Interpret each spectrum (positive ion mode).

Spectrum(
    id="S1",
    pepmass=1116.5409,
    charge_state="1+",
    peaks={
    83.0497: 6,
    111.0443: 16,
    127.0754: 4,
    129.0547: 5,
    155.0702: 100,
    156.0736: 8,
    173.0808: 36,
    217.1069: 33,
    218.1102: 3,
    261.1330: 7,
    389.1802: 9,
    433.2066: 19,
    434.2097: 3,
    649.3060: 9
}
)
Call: Best ion formula, uncertain: C50H86NO26+. Estimated probability 0.67. Retention time: 5.2 min.
Peaks: 83.0497 C5H7O+; 111.0443 C6H7O2+; 127.0754 C7H11O2+; 129.0547 C6H9O3+; 217.1069 C10H17O5+; 261.1330 C12H21O6+; 649.3060 C30H49O15+

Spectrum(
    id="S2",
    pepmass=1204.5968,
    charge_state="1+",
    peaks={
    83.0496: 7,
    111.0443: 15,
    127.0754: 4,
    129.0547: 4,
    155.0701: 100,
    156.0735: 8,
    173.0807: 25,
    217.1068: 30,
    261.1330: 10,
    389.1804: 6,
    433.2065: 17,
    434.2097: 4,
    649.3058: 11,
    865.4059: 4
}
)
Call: Ion C54H94NO28+, likely [M+NH4]+ of C54H90O28; structure open. Estimated probability 0.77. Retention time: 5.2 min.
Peaks: 83.0496 C5H7O+; 111.0443 C6H7O2+; 127.0754 C7H11O2+; 129.0547 C6H9O3+; 217.1068 C10H17O5+; 261.1330 C12H21O6+

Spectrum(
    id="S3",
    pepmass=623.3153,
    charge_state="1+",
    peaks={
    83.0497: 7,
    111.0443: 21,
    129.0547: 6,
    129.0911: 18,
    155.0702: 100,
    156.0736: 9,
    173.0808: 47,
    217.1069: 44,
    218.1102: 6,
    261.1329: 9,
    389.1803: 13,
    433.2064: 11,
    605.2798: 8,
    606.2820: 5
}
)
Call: Best ion formula, uncertain: C28H48NO14+. What was isolated is the M+1 isotope of that ion. Estimated probability 0.54. Retention time: 5.2 min.

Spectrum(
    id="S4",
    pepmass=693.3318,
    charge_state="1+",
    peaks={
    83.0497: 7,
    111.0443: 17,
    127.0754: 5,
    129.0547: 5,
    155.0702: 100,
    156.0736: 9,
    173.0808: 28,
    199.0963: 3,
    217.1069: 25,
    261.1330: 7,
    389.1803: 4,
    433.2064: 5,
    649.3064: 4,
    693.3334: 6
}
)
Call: Ion C32H53O16+, likely [M+H]+ of C32H52O16; structure open. Estimated probability 0.77. Retention time: 5.1 min.
Peaks: 83.0497 C5H7O+; 111.0443 C6H7O2+; 127.0754 C7H11O2+; 129.0547 C6H9O3+; 217.1069 C10H17O5+; 261.1330 C12H21O6+; 433.2064 C20H33O10+; 649.3064 C30H49O15+ (loss of C2H4O); 693.3334 C32H53O16+ (precursor)

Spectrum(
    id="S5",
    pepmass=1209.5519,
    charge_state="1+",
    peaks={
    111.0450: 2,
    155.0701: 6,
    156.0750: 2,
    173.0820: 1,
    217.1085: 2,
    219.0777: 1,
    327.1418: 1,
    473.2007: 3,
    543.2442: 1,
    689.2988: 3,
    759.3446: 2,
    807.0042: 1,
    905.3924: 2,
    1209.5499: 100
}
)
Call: Ion C54H90NaO28+, likely [M+Na]+ of C54H90O28; structure open. Another ion of the same compound would help confirm this. Estimated probability 0.71. Retention time: 5.2 min.
Peaks: 111.0450 C6H7O2+; 217.1085 C10H17O5+; 219.0777 C14H12NaO+; 1209.5499 C54H90NaO28+ (precursor)

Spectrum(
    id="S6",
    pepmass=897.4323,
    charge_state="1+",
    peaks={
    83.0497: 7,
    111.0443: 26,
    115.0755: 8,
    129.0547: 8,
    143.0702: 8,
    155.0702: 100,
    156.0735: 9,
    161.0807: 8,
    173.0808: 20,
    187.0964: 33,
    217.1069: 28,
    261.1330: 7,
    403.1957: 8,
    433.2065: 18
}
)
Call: Best ion formula, uncertain: C41H69O21+. Another ion of the same compound would help confirm this. Estimated probability 0.83. Retention time: 5.2 min.
Peaks: 83.0497 C5H7O+; 111.0443 C6H7O2+; 115.0755 C6H11O2+; 129.0547 C6H9O3+; 143.0702 C7H11O3+; 161.0807 C7H13O4+; 187.0964 C9H15O4+; 217.1069 C10H17O5+; 261.1330 C12H21O6+

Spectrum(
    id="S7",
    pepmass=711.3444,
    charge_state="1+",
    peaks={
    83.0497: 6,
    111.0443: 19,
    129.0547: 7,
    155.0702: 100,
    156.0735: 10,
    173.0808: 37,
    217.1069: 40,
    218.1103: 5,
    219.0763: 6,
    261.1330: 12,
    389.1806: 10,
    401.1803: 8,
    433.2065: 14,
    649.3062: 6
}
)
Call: Best ion formula, uncertain: C32H55O17+. Estimated probability 0.55. Retention time: 5.1 min.
Peaks: 83.0497 C5H7O+; 111.0443 C6H7O2+; 129.0547 C6H9O3+; 217.1069 C10H17O5+; 261.1330 C12H21O6+; 389.1806 C18H29O9+; 401.1803 C19H29O9+; 433.2065 C20H33O10+; 649.3062 C30H49O15+ (loss of C2H6O2)

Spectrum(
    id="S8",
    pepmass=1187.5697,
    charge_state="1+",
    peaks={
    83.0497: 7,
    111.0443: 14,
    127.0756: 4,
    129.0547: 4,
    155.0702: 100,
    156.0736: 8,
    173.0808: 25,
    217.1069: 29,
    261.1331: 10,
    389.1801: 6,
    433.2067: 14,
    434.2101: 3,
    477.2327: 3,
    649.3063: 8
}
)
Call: Best ion formula, uncertain: C54H91O28+. Estimated probability 0.59. Retention time: 5.2 min.
Peaks: 83.0497 C5H7O+; 111.0443 C6H7O2+; 129.0547 C6H9O3+; 217.1069 C10H17O5+; 261.1331 C12H21O6+

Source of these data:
Organism or sample type: Homo sapiens
Acquired on: Q Exactive
Preparation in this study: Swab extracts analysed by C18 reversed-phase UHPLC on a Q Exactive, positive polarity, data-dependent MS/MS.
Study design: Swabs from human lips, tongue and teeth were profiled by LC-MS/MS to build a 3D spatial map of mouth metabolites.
Method: C18 RP-UHPLC, Q Exactive, positive mode
Material: mouth swab
Study: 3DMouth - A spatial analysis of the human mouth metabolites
